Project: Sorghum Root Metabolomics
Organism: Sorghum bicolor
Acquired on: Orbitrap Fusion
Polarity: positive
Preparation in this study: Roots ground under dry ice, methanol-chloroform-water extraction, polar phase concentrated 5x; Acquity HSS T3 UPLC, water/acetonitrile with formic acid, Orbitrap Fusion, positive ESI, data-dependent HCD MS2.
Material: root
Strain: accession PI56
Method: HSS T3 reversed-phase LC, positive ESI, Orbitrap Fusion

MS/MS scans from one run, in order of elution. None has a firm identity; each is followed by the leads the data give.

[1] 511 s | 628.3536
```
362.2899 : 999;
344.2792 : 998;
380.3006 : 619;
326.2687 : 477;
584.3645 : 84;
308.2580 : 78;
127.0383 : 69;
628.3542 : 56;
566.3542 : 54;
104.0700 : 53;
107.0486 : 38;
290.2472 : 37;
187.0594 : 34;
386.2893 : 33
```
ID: Tentative composition C28H54NO14+.

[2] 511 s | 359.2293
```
86.0960 : 999 = C5H12N+;
114.0908 : 478 = C6H12NO+;
228.1592 : 471 = C12H22NO3+ (loss of C4H9N3O2);
183.1126 : 364 = C9H15N2O2+ (loss of C7H16N2O3);
155.1177 : 324 = C8H15N2O+;
200.1390 : 300 = C9H18N3O2+ (loss of C7H13NO3);
143.1175 : 231 = C7H15N2O+;
141.1019 : 221 = C7H13N2O+;
132.1012 : 124 = C6H14NO2+;
212.0921 : 80;
166.0862 : 72 = C9H12NO2+ (loss of C7H19N3O3);
175.0752 : 66 = C11H11O2+ (loss of C5H20N4O3);
270.8785 : 56;
309.0386 : 49
```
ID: Tentatively Asn-Ile-Leu, CCC(C)C(NC(=O)C(N)CC(N)=O)C(=O)NC(CC(C)C)C(=O)O or a related isomer (C16H30N4O5, [M+H]+). Likely class: Polypeptides. This scan alone may not settle the call.

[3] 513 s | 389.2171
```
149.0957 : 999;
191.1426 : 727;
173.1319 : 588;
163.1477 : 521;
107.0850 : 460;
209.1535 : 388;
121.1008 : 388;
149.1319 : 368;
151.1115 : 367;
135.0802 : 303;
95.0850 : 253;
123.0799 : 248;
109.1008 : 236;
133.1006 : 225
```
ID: Mass differences fit C6H12O6 to 209.1535. Low-mass fragments fit 173.1319 C13H17+, 163.1477 C12H19+, 151.1115 C10H15O+, 149.1319 C11H17+, 149.0957 C10H13O+, 135.0802 C9H11O+, 133.1006 C10H13+, 123.0799 C8H11O+, 121.1008 C9H13+, 109.1008 C8H13+, 107.0850 C8H11+, 95.0850 C7H11+.
